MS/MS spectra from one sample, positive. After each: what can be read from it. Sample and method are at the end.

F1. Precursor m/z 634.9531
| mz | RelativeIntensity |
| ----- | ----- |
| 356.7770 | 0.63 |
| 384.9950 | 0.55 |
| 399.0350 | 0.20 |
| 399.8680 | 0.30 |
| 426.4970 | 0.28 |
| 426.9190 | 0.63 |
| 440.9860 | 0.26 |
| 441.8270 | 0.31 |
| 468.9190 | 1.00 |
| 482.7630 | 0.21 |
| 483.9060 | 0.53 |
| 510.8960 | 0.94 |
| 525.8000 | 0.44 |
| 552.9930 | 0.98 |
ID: Likely inorganic or metal-containing ion. Observed at 43.3 min.

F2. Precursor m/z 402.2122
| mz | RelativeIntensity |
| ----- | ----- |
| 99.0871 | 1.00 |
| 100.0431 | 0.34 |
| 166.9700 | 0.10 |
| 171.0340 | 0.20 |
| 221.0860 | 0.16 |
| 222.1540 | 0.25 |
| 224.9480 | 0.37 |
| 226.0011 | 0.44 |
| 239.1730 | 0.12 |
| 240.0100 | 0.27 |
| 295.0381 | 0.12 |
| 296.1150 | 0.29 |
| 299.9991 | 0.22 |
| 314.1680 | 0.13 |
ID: Likely siloxane background ion. A better scan would help confirm this. Observed at 43.3 min.

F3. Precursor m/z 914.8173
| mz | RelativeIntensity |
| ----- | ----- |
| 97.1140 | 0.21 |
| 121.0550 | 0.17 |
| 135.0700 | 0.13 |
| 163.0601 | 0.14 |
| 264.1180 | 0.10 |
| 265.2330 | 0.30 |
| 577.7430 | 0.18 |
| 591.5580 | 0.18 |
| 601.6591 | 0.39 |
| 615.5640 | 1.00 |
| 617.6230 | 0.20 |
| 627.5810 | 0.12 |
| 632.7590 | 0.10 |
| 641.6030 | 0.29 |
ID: Ion formula probably C58H108NO6+. Observed at 43.3 min.

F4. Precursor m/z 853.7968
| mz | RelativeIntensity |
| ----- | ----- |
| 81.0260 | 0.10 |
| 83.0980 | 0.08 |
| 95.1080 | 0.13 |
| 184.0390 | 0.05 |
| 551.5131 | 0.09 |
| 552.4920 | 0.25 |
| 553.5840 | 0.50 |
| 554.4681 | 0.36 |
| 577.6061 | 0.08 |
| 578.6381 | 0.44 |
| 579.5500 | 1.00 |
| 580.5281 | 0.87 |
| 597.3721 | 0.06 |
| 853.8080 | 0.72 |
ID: Ion formula probably C52H105N2O6+. This ion alone may not settle the call. Observed at 43.3 min.

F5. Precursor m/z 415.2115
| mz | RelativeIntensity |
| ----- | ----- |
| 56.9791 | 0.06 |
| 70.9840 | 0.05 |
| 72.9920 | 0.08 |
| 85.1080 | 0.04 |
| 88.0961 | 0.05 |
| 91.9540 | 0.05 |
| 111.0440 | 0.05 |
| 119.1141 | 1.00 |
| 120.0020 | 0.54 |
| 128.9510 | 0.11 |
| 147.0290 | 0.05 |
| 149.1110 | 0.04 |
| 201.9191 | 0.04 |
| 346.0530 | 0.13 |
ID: Ion formula probably C24H31O6+. Some main peaks are unassigned, so the spectrum may be mixed. Observed at 43.3 min.

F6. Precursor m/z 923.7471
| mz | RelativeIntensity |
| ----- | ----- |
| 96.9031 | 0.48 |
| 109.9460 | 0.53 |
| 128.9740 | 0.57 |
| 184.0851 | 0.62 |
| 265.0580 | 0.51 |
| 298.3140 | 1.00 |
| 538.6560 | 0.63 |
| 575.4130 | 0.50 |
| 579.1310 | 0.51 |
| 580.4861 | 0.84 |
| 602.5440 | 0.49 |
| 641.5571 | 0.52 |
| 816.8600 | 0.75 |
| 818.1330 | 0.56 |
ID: Ion formula probably C57H104KO6+. Observed at 43.3 min.

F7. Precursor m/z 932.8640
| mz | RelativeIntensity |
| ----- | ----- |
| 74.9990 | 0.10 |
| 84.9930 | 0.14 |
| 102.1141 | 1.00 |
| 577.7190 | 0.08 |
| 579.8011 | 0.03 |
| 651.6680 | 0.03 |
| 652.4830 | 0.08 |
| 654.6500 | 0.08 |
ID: Ion formula probably C59H114NO6+. Some main peaks are unassigned, so the spectrum may be mixed. Observed at 43.3 min.

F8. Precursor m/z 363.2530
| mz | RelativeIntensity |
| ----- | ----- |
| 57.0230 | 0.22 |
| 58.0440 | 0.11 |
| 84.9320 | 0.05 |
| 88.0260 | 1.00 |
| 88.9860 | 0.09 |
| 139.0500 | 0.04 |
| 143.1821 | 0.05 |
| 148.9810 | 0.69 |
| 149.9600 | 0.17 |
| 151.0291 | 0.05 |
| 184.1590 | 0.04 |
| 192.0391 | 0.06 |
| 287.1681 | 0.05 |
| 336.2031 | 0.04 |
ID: Composition C22H35O4+; not identified further. A better scan would help confirm this. Some main peaks are unassigned, so the spectrum may be mixed. Observed at 43.3 min.

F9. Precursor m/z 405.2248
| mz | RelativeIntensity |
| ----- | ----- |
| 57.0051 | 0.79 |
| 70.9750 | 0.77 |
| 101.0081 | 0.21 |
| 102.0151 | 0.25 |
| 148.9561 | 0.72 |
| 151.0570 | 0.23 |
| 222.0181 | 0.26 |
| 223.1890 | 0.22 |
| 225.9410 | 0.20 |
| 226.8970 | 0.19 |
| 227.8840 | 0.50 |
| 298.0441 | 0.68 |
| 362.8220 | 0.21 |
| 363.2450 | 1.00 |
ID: Ion formula probably C21H34NaO6+. This ion alone may not settle the call. Observed at 43.3 min.

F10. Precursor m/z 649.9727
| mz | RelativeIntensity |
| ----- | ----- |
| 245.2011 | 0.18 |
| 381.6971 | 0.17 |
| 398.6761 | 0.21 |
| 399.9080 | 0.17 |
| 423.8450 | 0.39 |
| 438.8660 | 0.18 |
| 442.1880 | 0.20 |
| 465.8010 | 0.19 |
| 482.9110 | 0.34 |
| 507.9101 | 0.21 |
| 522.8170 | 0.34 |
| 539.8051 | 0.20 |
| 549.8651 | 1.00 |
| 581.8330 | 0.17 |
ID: Likely inorganic or metal-containing ion. Observed at 43.3 min.

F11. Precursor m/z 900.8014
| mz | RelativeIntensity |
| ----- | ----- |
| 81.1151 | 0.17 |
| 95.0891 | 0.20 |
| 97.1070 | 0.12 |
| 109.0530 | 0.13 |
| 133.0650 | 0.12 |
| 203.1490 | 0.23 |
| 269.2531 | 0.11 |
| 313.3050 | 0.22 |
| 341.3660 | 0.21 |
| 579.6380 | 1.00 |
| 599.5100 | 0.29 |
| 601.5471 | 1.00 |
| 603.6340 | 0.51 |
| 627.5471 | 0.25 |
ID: Composition C57H106NO6+; not identified further. Observed at 43.3 min.

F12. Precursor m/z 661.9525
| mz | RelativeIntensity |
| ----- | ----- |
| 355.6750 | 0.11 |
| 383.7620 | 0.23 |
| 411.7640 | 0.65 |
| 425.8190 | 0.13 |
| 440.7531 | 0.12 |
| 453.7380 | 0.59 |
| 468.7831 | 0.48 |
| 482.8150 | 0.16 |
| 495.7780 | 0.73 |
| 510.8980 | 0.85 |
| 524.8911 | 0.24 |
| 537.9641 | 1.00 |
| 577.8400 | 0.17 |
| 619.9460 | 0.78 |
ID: Likely inorganic or metal-containing ion. Observed at 43.3 min.

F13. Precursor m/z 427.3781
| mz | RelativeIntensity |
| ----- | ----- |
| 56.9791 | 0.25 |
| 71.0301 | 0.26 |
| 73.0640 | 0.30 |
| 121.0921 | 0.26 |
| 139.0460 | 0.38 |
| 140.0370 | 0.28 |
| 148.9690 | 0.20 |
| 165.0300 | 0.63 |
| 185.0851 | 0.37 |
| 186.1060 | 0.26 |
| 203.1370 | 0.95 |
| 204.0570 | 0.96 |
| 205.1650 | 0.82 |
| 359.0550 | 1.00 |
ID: Ion formula probably C26H51O4+. Some main peaks are unassigned, so the spectrum may be mixed. Observed at 43.3 min.

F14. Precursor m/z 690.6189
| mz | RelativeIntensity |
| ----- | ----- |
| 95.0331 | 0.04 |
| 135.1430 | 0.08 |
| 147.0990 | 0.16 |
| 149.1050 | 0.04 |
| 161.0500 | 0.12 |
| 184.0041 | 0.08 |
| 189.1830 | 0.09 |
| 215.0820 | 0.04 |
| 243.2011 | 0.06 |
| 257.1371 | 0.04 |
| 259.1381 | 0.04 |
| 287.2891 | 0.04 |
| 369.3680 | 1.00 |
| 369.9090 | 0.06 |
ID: Ion formula probably C47H80NO2+. A better scan would help confirm this. Some main peaks are unassigned, so the spectrum may be mixed. Observed at 43.3 min.

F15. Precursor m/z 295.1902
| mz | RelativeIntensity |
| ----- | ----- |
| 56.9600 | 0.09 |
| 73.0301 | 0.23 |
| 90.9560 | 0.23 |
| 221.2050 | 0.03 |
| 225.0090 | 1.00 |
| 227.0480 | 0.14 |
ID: Likely siloxane background ion. A better scan would help confirm this. Observed at 43.3 min.

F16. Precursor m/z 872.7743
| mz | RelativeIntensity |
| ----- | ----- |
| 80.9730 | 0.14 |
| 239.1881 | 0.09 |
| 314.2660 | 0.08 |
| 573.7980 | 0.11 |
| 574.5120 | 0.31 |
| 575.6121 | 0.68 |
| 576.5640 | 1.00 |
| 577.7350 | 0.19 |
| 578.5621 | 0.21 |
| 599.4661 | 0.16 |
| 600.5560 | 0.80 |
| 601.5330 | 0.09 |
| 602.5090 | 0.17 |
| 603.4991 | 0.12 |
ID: Ion formula probably C55H102NO6+. A better scan would help confirm this. Observed at 43.3 min.

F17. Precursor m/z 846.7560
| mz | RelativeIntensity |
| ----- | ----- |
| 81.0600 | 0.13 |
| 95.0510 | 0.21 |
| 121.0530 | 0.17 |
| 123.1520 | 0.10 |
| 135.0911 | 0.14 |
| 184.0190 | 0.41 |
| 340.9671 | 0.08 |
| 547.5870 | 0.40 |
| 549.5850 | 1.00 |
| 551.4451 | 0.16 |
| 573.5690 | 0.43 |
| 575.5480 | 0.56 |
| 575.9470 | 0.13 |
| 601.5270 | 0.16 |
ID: Ion formula probably C53H100NO6+. Observed at 43.3 min.

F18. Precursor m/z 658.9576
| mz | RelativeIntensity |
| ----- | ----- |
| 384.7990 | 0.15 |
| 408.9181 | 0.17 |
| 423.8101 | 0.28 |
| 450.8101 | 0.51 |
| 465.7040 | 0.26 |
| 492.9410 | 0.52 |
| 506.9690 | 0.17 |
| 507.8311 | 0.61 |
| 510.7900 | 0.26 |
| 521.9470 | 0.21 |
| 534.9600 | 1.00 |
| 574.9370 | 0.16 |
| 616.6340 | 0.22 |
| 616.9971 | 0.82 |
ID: Likely inorganic or metal-containing ion. Observed at 43.3 min.

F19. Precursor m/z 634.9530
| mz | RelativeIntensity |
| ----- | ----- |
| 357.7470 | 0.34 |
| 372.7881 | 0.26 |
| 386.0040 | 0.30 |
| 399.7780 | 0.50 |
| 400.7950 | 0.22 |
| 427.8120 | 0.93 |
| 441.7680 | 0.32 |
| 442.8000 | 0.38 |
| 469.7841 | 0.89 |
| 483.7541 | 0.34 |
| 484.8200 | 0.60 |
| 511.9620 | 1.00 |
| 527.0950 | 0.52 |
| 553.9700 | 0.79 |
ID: Likely inorganic or metal-containing ion. Observed at 43.3 min.

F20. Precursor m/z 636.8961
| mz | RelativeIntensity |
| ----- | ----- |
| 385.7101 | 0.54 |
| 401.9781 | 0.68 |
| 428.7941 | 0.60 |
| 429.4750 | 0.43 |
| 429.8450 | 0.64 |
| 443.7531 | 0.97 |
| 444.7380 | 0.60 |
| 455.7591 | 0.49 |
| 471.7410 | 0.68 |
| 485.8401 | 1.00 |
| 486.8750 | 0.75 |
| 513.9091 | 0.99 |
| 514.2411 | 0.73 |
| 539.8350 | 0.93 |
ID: Likely inorganic or metal-containing ion. Observed at 43.3 min.

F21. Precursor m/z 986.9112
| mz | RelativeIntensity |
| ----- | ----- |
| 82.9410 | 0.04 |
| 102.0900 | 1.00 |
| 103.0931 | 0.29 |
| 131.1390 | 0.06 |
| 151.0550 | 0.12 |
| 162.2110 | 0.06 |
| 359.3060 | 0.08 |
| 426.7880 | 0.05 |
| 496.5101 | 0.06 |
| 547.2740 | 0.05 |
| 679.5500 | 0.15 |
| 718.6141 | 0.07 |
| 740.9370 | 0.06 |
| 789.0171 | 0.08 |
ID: Ion formula probably C63H120NO6+. Observed at 43.3 min.

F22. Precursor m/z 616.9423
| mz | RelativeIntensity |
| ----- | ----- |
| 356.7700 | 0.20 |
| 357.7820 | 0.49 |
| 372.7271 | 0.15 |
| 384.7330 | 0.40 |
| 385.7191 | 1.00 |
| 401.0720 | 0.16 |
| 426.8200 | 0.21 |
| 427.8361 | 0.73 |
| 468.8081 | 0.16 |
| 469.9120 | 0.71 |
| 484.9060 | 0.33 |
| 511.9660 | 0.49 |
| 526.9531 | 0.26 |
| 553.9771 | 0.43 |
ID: Likely inorganic or metal-containing ion. Observed at 43.3 min.

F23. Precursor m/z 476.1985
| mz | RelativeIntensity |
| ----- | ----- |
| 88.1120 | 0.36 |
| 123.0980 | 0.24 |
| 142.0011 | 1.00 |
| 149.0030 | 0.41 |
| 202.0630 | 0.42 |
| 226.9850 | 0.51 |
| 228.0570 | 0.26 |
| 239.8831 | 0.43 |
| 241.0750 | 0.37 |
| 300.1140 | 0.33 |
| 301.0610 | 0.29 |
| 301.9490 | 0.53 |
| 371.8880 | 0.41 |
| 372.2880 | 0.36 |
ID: Unknown. Observed at 43.3 min.

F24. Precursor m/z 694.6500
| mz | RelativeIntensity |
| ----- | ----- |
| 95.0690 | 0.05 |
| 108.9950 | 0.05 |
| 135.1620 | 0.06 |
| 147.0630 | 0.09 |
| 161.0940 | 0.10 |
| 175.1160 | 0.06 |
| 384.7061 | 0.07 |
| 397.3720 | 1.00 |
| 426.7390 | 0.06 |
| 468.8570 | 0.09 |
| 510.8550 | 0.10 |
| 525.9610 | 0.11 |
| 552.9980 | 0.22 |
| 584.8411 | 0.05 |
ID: Composition C47H84NO2+; not identified further. A better scan would help confirm this. Observed at 43.3 min.

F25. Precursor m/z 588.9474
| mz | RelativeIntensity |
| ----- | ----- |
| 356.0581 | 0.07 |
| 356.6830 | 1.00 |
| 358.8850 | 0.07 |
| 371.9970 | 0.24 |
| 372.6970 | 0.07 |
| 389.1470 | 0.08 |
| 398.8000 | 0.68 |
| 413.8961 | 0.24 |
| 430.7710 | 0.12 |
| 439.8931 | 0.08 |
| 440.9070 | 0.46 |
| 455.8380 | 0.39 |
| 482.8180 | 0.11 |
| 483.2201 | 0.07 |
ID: Likely inorganic or metal-containing ion. Observed at 43.3 min.

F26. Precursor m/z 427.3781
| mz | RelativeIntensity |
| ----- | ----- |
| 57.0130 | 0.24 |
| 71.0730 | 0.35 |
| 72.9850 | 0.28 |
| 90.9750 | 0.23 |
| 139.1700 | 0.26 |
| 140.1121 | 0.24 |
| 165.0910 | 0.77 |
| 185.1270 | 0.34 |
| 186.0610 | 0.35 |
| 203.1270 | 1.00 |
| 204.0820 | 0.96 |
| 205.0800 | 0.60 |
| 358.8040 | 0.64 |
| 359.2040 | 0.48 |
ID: Composition C26H51O4+; not identified further. Some main peaks are unassigned, so the spectrum may be mixed. Observed at 43.3 min.

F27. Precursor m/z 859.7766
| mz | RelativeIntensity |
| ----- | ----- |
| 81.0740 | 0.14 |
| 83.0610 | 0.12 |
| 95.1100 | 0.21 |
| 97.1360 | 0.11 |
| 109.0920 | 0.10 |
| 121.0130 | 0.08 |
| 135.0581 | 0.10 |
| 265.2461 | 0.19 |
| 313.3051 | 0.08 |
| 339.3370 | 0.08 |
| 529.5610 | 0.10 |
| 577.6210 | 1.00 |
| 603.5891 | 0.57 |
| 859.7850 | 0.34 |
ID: Ion formula probably C55H103O6+. A better scan would help confirm this. Some main peaks are unassigned, so the spectrum may be mixed. Observed at 43.3 min.

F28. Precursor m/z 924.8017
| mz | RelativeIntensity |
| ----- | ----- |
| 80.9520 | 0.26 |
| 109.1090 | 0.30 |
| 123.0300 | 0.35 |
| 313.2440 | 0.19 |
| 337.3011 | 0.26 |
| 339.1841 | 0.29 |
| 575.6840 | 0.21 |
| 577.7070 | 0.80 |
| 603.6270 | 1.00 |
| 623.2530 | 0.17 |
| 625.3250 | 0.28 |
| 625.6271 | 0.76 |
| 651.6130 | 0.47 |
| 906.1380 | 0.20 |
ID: Composition C59H106NO6+; not identified further. Observed at 43.4 min.

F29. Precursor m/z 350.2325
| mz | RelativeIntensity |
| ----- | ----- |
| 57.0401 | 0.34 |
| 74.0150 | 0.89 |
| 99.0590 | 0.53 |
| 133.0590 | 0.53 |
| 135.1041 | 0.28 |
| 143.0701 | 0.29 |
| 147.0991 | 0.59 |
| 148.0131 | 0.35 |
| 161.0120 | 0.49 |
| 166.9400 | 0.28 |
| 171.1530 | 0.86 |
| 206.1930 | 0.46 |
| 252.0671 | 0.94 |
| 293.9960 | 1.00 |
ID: Ion formula probably C20H32NO4+. Some main peaks are unassigned, so the spectrum may be mixed. Observed at 43.4 min.

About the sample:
Sample origin: Homo sapiens
Instrument: Orbitrap Eclipse
Study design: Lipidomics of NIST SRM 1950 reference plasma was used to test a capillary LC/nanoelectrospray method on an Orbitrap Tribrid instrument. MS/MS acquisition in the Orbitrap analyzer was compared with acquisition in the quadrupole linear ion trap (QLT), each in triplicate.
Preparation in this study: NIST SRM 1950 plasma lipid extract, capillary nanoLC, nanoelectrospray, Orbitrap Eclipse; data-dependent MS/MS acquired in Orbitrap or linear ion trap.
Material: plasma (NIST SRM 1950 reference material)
Method: MS/MS in quadrupole linear ion trap
Data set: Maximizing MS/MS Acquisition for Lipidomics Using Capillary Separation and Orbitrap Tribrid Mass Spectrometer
Keywords: lipidomics, nanoLC, tribrid instrument
MassIVE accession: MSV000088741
